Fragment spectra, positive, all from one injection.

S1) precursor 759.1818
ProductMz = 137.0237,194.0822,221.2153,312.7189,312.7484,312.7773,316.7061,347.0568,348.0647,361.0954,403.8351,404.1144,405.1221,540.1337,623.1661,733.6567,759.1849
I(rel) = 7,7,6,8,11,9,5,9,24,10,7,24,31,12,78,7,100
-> Candidate ion formulas, none certain: C22H40N4O23P+ 0.17. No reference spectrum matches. Retention time: 441 s.

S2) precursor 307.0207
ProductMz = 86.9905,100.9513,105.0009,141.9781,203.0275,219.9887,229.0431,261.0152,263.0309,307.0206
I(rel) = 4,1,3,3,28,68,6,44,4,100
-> Tentatively O=C(O)C1CSC(c2csc(-c3ccccc3O)n2)=N1 (C13H10N2O3S2, [M+H]+). Class: Carboxylic acids and derivatives. (p = 0.55). Retention time: 431 s.
Peak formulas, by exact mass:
- m/z 307.0206 C13H11N2O3S2+ (precursor)
- m/z 263.0309 C12H11N2OS2+ (CO2 lost)
- m/z 261.0152 C12H9N2OS2+ (CH2O2 lost)
- m/z 229.0431 C12H9N2OS+ (CH2O2S lost)
- m/z 219.9887 C10H6NOS2+ (C3H5NO2 lost)
- m/z 203.0275 C10H7N2OS+
- m/z 141.9781 C5H4NS2+
- m/z 86.9905 C3H3OS+
Candidates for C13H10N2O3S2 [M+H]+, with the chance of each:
- O=C(O)C1CSC(c2csc(-c3ccccc3O)n2)=N1 (0.55)
- C=COc1ccc2nc(C3=NC(C(=O)O)CS3)sc2c1 (0.06)
- O=C(O)C1CSC(C=Cc2nc3ccc(O)cc3s2)=N1 (0.03)
- other (0.36)

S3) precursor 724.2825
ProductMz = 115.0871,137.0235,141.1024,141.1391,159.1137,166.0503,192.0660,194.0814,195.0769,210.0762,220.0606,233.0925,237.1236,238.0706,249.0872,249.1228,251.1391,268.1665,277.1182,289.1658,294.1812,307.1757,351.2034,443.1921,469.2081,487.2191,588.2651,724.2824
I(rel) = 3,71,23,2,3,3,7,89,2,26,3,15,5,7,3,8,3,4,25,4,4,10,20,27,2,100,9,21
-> Tentative composition C35H42N5O12+. (p = 0.59). Retention time: 427 s.
Peak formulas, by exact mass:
- m/z 724.2824 C35H42N5O12+ (precursor)
- m/z 277.1182 C14H17N2O4+
- m/z 268.1665 C13H22N3O3+
- m/z 238.0706 C11H12NO5+
- m/z 237.1236 C12H17N2O3+
- m/z 233.0925 C12H13N2O3+
- m/z 210.0762 C10H12NO4+
- m/z 194.0814 C10H12NO3+
- m/z 192.0660 C10H10NO3+
- m/z 141.1024 C7H13N2O+
- m/z 137.0235 C7H5O3+

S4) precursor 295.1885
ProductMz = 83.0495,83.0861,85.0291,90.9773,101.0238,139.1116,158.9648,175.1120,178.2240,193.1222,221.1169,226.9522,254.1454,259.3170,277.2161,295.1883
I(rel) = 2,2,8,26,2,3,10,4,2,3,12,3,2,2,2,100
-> Fragments with one fitting formula: 101.0238 C4H5O3+, 85.0291 C4H5O2+, 83.0861 C6H11+, 83.0495 C5H7O+. No confident formula. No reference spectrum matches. Retention time: 463 s.

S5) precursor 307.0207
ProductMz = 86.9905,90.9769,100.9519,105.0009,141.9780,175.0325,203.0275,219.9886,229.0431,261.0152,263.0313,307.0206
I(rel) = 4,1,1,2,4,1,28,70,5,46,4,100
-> Tentatively O=C(O)C1CSC(c2csc(-c3ccccc3O)n2)=N1 (C13H10N2O3S2, [M+H]+). Class: Carboxylic acids and derivatives. (p = 0.55). Retention time: 426 s.
Peak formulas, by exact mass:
- m/z 307.0206 C13H11N2O3S2+ (precursor)
- m/z 263.0313 C12H11N2OS2+ (CO2 lost)
- m/z 261.0152 C12H9N2OS2+ (CH2O2 lost)
- m/z 229.0431 C12H9N2OS+ (CH2O2S lost)
- m/z 219.9886 C10H6NOS2+ (C3H5NO2 lost)
- m/z 203.0275 C10H7N2OS+
- m/z 141.9780 C5H4NS2+
- m/z 86.9905 C3H3OS+
Candidates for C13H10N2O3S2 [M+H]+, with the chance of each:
- O=C(O)C1CSC(c2csc(-c3ccccc3O)n2)=N1 (0.55)
- C=COc1ccc2nc(C3=NC(C(=O)O)CS3)sc2c1 (0.06)
- O=C(O)C1CSC(C=Cc2nc3ccc(O)cc3s2)=N1 (0.03)
- other (0.36)

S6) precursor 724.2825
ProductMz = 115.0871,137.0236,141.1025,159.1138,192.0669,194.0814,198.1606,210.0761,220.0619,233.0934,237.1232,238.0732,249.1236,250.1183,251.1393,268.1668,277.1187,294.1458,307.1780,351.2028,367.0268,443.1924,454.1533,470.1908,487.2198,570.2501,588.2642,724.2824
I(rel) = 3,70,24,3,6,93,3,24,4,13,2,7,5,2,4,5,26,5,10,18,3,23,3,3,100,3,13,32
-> Tentative composition C35H42N5O12+. (p = 0.59). Retention time: 432 s.
Peak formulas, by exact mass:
- m/z 724.2824 C35H42N5O12+ (precursor)
- m/z 307.1780 C15H23N4O3+
- m/z 294.1458 C14H20N3O4+
- m/z 277.1187 C14H17N2O4+
- m/z 268.1668 C13H22N3O3+
- m/z 251.1393 C13H19N2O3+
- m/z 249.1236 C13H17N2O3+
- m/z 238.0732 C12H8N5O+
- m/z 233.0934 C12H13N2O3+
- m/z 210.0761 C10H12NO4+
- m/z 194.0814 C10H12NO3+
- m/z 141.1025 C7H13N2O+
- m/z 137.0236 C7H5O3+

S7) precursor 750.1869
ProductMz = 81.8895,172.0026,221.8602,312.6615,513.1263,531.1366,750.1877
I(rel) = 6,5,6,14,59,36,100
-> Candidate ion formulas, none certain: C33H36NO19+ 0.20. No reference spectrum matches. Retention time: 434 s.

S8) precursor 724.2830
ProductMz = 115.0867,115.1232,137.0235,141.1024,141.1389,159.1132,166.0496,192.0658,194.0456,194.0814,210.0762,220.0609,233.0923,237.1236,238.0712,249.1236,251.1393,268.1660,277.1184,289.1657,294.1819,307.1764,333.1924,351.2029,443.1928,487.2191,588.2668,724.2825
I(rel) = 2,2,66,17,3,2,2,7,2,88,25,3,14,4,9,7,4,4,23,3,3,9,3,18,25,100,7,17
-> Tentative composition C35H42N5O12+. (p = 0.59). Retention time: 421 s.
Peak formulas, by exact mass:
- m/z 724.2825 C35H42N5O12+ (precursor)
- m/z 588.2668 C28H38N5O9+
- m/z 277.1184 C14H17N2O4+
- m/z 251.1393 C13H19N2O3+
- m/z 249.1236 C13H17N2O3+
- m/z 238.0712 C11H12NO5+
- m/z 237.1236 C12H17N2O3+
- m/z 233.0923 C12H13N2O3+
- m/z 210.0762 C10H12NO4+
- m/z 194.0814 C10H12NO3+
- m/z 192.0658 C10H10NO3+
- m/z 141.1024 C7H13N2O+
- m/z 137.0235 C7H5O3+

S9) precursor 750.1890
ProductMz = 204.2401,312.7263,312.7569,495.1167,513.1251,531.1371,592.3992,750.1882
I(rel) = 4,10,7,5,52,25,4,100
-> Candidate ion formulas, none certain: C33H36NO19+ 0.16. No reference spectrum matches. Retention time: 432 s.

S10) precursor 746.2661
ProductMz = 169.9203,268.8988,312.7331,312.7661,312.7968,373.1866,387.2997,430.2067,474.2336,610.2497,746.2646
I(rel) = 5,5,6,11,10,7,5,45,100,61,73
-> Candidate ion formulas, none certain: C36H44NO16+ 0.63. Under C36H44NO16+: peaks explained: 610.2497 C29H40NO13+, 474.2336 C22H36NO10+, 430.2067 C20H32NO9+, 373.1866 C18H29O8+. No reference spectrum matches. Retention time: 408 s.

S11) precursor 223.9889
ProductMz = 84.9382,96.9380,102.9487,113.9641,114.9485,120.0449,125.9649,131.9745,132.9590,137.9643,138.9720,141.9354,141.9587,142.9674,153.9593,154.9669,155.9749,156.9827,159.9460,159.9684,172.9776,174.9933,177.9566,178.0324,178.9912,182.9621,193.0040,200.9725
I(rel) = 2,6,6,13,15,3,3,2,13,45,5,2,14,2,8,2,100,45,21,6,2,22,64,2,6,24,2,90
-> Reads as inorganic or metal-containing ion. (p = 0.80). Retention time: 601 s.

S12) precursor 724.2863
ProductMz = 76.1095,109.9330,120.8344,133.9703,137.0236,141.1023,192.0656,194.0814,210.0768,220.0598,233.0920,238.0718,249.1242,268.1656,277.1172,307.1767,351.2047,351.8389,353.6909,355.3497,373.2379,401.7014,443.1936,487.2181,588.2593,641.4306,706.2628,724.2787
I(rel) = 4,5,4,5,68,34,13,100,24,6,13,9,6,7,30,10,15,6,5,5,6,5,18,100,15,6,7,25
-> Tentative composition C35H42N5O12+. (p = 0.59). Retention time: 442 s.
Peak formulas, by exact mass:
- m/z 724.2787 C35H42N5O12+ (precursor)
- m/z 268.1656 C13H22N3O3+
- m/z 249.1242 C13H17N2O3+
- m/z 233.0920 C12H13N2O3+
- m/z 210.0768 C10H12NO4+
- m/z 194.0814 C10H12NO3+
- m/z 192.0656 C10H10NO3+
- m/z 141.1023 C7H13N2O+
- m/z 137.0236 C7H5O3+

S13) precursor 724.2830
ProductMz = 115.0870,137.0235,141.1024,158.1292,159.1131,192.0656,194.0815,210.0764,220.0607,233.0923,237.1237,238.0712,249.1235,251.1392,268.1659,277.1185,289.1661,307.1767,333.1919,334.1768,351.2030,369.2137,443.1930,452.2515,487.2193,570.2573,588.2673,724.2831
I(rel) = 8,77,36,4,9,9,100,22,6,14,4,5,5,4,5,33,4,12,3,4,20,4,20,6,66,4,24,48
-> Tentative composition C35H42N5O12+. (p = 0.59). Retention time: 411 s.
Peak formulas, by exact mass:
- m/z 724.2831 C35H42N5O12+ (precursor)
- m/z 588.2673 C28H38N5O9+
- m/z 277.1185 C14H17N2O4+
- m/z 268.1659 C13H22N3O3+
- m/z 251.1392 C13H19N2O3+
- m/z 249.1235 C13H17N2O3+
- m/z 238.0712 C11H12NO5+
- m/z 237.1237 C12H17N2O3+
- m/z 233.0923 C12H13N2O3+
- m/z 220.0607 C11H10NO4+
- m/z 210.0764 C10H12NO4+
- m/z 194.0815 C10H12NO3+
- m/z 192.0656 C10H10NO3+
- m/z 159.1131 C7H15N2O2+
- m/z 141.1024 C7H13N2O+
- m/z 137.0235 C7H5O3+
- m/z 115.0870 C5H11N2O+

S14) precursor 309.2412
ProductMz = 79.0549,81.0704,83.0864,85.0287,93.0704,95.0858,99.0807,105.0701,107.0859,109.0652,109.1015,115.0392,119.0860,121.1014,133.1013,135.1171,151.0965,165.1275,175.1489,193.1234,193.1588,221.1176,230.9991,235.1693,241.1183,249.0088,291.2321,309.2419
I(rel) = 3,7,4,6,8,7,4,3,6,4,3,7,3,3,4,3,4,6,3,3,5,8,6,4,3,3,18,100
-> Likely formula C19H32O3 ([M+H]+, ion C19H33O3+). (p = 0.71). Retention time: 478 s.
Peak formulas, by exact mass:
- m/z 309.2419 C19H33O3+ (precursor)
- m/z 291.2321 C19H31O2+ (H2O lost)
- m/z 235.1693 C15H23O2+ (C4H10O lost)
- m/z 193.1588 C13H21O+
- m/z 193.1234 C12H17O2+
- m/z 175.1489 C13H19+
- m/z 165.1275 C11H17O+
- m/z 135.1171 C10H15+
- m/z 133.1013 C10H13+
- m/z 121.1014 C9H13+
- m/z 119.0860 C9H11+
- m/z 115.0392 C5H7O3+
- m/z 109.1015 C8H13+
- m/z 109.0652 C7H9O+
- m/z 107.0859 C8H11+
- m/z 105.0701 C8H9+
- m/z 99.0807 C6H11O+
- m/z 95.0858 C7H11+
- m/z 93.0704 C7H9+
- m/z 85.0287 C4H5O2+
- m/z 83.0864 C6H11+
- m/z 81.0704 C6H9+
- m/z 79.0549 C6H7+
Candidates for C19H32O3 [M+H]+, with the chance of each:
- CCCCCc1cc(C)c(CCCCCCCCC(=O)O)o1 (0.30)
- 8-(3,4-dimethyl-5-pentylfuran-2-yl)octanoic acid, CCCCCc1oc(CCCCCCCC(=O)O)c(C)c1C (0.03)
- other (0.67)

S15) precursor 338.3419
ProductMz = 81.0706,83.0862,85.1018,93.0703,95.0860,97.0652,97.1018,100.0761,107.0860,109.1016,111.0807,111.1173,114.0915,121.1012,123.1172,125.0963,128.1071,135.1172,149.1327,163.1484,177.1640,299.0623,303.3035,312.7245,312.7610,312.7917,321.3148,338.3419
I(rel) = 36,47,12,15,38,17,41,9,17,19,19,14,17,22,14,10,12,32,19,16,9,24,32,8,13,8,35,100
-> Likely formula C22H43NO ([M+H]+, ion C22H44NO+). Class: Fatty Acyls. (p = 0.96). Retention time: 482 s.
Peak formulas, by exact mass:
- m/z 338.3419 C22H44NO+ (precursor)
- m/z 321.3148 C22H41O+ (NH3 lost)
- m/z 177.1640 C13H21+
- m/z 163.1484 C12H19+
- m/z 149.1327 C11H17+
- m/z 135.1172 C10H15+
- m/z 128.1071 C7H14NO+
- m/z 125.0963 C8H13O+
- m/z 123.1172 C9H15+
- m/z 121.1012 C9H13+
- m/z 114.0915 C6H12NO+
- m/z 111.1173 C8H15+
- m/z 111.0807 C7H11O+
- m/z 109.1016 C8H13+
- m/z 107.0860 C8H11+
- m/z 100.0761 C5H10NO+
- m/z 97.1018 C7H13+
- m/z 97.0652 C6H9O+
- m/z 95.0860 C7H11+
- m/z 93.0703 C7H9+
- m/z 85.1018 C6H13+
- m/z 83.0862 C6H11+
- m/z 81.0706 C6H9+

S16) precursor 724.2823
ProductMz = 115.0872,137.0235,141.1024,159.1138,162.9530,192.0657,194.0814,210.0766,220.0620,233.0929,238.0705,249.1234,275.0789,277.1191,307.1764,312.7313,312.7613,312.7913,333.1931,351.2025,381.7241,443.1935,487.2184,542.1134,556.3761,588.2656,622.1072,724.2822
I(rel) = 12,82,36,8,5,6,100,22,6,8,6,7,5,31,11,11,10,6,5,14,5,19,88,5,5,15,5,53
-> Tentative composition C35H42N5O12+. (p = 0.59). Retention time: 405 s.
Peak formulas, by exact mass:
- m/z 724.2822 C35H42N5O12+ (precursor)
- m/z 588.2656 C28H38N5O9+
- m/z 333.1931 C17H25N4O3+
- m/z 277.1191 C14H17N2O4+
- m/z 275.0789 C12H11N4O4+
- m/z 249.1234 C13H17N2O3+
- m/z 238.0705 C11H12NO5+
- m/z 233.0929 C12H13N2O3+
- m/z 210.0766 C10H12NO4+
- m/z 194.0814 C10H12NO3+
- m/z 192.0657 C10H10NO3+
- m/z 159.1138 C7H15N2O2+
- m/z 141.1024 C7H13N2O+
- m/z 137.0235 C7H5O3+
- m/z 115.0872 C5H11N2O+

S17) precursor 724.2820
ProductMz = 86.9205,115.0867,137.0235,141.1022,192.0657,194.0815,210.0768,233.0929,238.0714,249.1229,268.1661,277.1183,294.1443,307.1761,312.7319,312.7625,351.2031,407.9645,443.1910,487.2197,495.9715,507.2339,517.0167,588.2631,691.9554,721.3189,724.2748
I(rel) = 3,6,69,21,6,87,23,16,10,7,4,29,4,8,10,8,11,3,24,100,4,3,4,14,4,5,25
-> Tentative composition C35H42N5O12+. (p = 0.59). Retention time: 437 s.
Peak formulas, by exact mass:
- m/z 443.1910 C21H31O10+
- m/z 277.1183 C14H17N2O4+
- m/z 268.1661 C13H22N3O3+
- m/z 249.1229 C13H17N2O3+
- m/z 238.0714 C11H12NO5+
- m/z 233.0929 C12H13N2O3+
- m/z 194.0815 C10H12NO3+
- m/z 192.0657 C10H10NO3+
- m/z 141.1022 C7H13N2O+
- m/z 137.0235 C7H5O3+
- m/z 115.0867 C5H11N2O+

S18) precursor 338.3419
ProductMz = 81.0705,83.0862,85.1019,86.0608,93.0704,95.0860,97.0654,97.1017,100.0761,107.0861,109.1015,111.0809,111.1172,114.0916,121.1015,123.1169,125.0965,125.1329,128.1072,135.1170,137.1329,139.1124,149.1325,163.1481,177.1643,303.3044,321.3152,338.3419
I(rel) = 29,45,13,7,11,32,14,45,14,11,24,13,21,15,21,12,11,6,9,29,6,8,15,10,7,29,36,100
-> Likely formula C22H43NO ([M+H]+, ion C22H44NO+). Class: Fatty Acyls. (p = 0.98). Retention time: 492 s.
Peak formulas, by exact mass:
- m/z 338.3419 C22H44NO+ (precursor)
- m/z 321.3152 C22H41O+ (NH3 lost)
- m/z 303.3044 C22H39+ (H2O + NH3 lost)
- m/z 177.1643 C13H21+
- m/z 163.1481 C12H19+
- m/z 149.1325 C11H17+
- m/z 139.1124 C9H15O+
- m/z 137.1329 C10H17+
- m/z 135.1170 C10H15+
- m/z 128.1072 C7H14NO+
- m/z 125.1329 C9H17+
- m/z 125.0965 C8H13O+
- m/z 123.1169 C9H15+
- m/z 121.1015 C9H13+
- m/z 114.0916 C6H12NO+
- m/z 111.1172 C8H15+
- m/z 111.0809 C7H11O+
- m/z 109.1015 C8H13+
- m/z 107.0861 C8H11+
- m/z 100.0761 C5H10NO+
- m/z 97.1017 C7H13+
- m/z 97.0654 C6H9O+
- m/z 95.0860 C7H11+
- m/z 93.0704 C7H9+
- m/z 86.0608 C4H8NO+
- m/z 85.1019 C6H13+
- m/z 83.0862 C6H11+
- m/z 81.0705 C6H9+

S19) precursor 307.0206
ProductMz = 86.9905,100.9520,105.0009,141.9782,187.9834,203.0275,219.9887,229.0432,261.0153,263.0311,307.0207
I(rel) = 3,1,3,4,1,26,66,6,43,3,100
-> Tentatively O=C(O)C1CSC(c2csc(-c3ccccc3O)n2)=N1 (C13H10N2O3S2, [M+H]+). Class: Carboxylic acids and derivatives. (p = 0.55). Retention time: 436 s.
Peak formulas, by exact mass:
- m/z 307.0207 C13H11N2O3S2+ (precursor)
- m/z 263.0311 C12H11N2OS2+ (CO2 lost)
- m/z 261.0153 C12H9N2OS2+ (CH2O2 lost)
- m/z 229.0432 C12H9N2OS+ (CH2O2S lost)
- m/z 219.9887 C10H6NOS2+ (C3H5NO2 lost)
- m/z 203.0275 C10H7N2OS+
- m/z 141.9782 C5H4NS2+
- m/z 105.0009 C3H5O2S+
- m/z 86.9905 C3H3OS+
Candidates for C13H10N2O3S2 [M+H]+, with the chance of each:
- O=C(O)C1CSC(c2csc(-c3ccccc3O)n2)=N1 (0.55)
- C=COc1ccc2nc(C3=NC(C(=O)O)CS3)sc2c1 (0.06)
- O=C(O)C1CSC(C=Cc2nc3ccc(O)cc3s2)=N1 (0.03)
- other (0.36)

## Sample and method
Acquired on: Q Exactive
Material: siderophore standard mixture
Run type: standard
Title: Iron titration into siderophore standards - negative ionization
